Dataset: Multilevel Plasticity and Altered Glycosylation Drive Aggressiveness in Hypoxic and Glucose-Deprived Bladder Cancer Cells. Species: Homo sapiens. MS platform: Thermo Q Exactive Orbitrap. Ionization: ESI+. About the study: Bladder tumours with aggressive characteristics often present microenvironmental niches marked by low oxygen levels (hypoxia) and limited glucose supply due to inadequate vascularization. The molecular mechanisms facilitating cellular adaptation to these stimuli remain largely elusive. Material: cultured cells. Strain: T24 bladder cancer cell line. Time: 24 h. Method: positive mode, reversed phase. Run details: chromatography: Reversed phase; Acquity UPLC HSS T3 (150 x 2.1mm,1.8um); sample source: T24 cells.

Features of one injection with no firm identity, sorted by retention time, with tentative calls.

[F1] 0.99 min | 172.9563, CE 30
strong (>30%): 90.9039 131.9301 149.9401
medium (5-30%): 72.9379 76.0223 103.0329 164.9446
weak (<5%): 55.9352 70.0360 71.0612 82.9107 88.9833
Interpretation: Reads as inorganic or metal-containing ion. The spectrum may be mixed.

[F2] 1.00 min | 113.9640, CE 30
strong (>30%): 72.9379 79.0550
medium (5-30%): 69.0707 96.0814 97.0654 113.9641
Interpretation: Probably not a sample metabolite as such: iron adduct ion, FeC2H4NO+. A better scan would help confirm this. The spectrum may be mixed.

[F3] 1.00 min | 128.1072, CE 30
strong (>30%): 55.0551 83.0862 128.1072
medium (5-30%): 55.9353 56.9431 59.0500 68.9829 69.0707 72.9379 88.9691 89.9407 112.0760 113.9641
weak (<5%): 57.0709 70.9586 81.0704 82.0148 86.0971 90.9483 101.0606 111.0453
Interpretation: Best ion formula, uncertain: C7H14NO+. A better scan would help confirm this.
Annotated peaks: 128.1072 = precursor; 112.0760 = C6H10NO+ (CH4 lost); 86.0971 = C5H12N+ (C2H2O lost); 83.0862 = C6H11+ (CH3NO lost); 69.0707 = C5H9+ (C2H5NO lost); 59.0500 = C3H7O+ (C4H7N lost); 57.0709 = C4H9+ (C3H5NO lost); 55.0551 = C4H7+ (C3H7NO lost)
Candidates for C7H13NO [M+H]+, with the chance of each: N-Cyclohexylformamide, O=CNC1CCCCC1 (29%); Cyclohexanecarboxamide, NC(=O)C1CCCCC1 (25%); 2,2,3-trimethylcyclopropane-1-carboxamide, CC1C(C(N)=O)C1(C)C (7%); not listed (39%)

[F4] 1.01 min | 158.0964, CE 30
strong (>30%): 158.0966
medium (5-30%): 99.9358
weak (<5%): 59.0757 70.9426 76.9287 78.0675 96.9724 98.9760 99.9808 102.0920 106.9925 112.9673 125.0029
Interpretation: Reads as inorganic or metal-containing ion. A better scan would help confirm this.

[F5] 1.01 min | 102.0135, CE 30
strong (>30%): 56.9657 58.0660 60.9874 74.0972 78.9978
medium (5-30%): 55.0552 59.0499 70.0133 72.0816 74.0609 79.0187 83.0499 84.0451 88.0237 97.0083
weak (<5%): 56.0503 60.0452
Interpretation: Unknown. The spectrum may be mixed.

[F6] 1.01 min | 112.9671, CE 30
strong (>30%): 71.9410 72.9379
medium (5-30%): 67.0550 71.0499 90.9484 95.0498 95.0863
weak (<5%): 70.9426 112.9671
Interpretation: Reads as inorganic or metal-containing ion.

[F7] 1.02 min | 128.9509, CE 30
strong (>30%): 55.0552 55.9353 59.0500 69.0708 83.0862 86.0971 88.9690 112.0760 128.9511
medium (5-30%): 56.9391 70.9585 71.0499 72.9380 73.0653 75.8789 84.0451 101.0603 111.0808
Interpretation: Probably not a sample metabolite as such: iron adduct ion, FeC2H3NO2+. A better scan would help confirm this.

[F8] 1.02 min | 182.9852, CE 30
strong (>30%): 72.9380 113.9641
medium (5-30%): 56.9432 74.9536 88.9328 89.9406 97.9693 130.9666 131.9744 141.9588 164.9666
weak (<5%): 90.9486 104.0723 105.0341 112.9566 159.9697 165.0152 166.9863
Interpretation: Reads as inorganic or metal-containing ion.

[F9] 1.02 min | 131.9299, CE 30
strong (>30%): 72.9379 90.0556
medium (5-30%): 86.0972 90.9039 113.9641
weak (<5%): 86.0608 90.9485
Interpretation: Unknown. The spectrum may be mixed.

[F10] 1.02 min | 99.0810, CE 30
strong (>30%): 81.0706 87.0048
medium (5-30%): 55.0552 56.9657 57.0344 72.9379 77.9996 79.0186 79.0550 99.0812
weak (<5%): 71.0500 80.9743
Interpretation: The ion is C6H11O+. The spectrum may be mixed.

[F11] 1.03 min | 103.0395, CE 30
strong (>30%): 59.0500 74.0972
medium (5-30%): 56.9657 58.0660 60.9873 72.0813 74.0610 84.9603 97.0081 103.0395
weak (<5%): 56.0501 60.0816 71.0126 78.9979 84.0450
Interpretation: Best ion formula, uncertain: C4H7O3+. A better scan would help confirm this.

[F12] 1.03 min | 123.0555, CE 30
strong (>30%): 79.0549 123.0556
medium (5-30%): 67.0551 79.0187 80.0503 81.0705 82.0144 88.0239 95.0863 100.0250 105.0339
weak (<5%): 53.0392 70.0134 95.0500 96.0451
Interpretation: Likely Nicotinamide, NC(=O)c1cccnc1 (C6H6N2O, [M+H]+). The spectrum may be mixed.

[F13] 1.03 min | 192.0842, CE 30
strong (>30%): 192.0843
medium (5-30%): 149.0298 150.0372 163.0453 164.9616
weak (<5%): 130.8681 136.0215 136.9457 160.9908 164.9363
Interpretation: Best ion formula, uncertain: C11H14NS+.
Annotated peaks: 192.0843 = precursor; 163.0453 = C9H9NS+•; 150.0372 = C8H8NS+ (C3H6 lost); 149.0298 = C8H7NS+•; 136.0215 = C7H6NS+ (C4H8 lost)
Candidates for C11H13NS [M+H]+, with the chance of each: 2-Butyl-1,3-benzothiazole, CCCCc1nc2ccccc2s1 (39%); CC1(C)C=CNc2ccccc2S1 (in silico) (3%); not listed (58%)

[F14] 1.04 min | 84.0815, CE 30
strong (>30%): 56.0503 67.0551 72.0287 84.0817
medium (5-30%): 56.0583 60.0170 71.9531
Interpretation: Mass differences fit NH3 to 67.0551, C2H4 to 56.0503. By mass alone: 67.0551 C5H7+, 56.0503 C3H6N+.

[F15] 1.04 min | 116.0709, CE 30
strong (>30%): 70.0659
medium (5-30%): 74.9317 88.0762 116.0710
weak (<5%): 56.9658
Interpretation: Likely Proline, O=C(O)C1CCCN1 (C5H9NO2, [M+H]+).
Annotated peaks: 116.0710 = precursor; 88.0762 = C4H10NO+ (CO lost); 70.0659 = C4H8N+ pyrrolinium (proline/pyrrolidine immonium)
Candidates for C5H9NO2 [M+H]+, with the chance of each: Proline, O=C(O)C1CCCN1 (76%); not listed (24%)
